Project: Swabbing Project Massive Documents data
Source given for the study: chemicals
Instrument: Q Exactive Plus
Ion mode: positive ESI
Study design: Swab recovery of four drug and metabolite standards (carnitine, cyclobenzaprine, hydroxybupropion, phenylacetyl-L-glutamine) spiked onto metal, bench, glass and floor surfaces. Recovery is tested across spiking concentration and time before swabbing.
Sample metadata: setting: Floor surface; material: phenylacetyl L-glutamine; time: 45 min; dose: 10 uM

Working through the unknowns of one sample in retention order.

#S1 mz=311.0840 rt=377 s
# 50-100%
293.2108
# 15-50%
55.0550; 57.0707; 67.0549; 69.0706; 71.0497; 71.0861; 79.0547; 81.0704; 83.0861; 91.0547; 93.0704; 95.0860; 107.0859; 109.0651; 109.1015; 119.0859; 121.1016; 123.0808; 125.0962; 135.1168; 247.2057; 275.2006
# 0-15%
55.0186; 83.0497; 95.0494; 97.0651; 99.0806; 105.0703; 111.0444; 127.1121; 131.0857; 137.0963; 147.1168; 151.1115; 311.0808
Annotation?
Low-mass fragments fit 107.0859 C8H11+, 95.0860 C7H11+, 93.0704 C7H9+, 91.0547 C7H7+, 81.0704 C6H9+. Commonly read as 91.0547 (benzyl or tropylium), though other structures fit.

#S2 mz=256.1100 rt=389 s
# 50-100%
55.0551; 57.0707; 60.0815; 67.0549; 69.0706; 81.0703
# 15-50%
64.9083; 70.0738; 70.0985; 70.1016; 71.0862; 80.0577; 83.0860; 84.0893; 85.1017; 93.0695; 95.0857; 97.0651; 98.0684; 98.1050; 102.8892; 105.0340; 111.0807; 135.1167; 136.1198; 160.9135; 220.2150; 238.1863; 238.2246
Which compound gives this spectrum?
Tentative composition C13H19ClNO2+.

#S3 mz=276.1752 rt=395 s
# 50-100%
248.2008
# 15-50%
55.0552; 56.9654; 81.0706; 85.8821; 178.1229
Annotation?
Tentative composition C20H22N+. This scan alone may not settle the call.
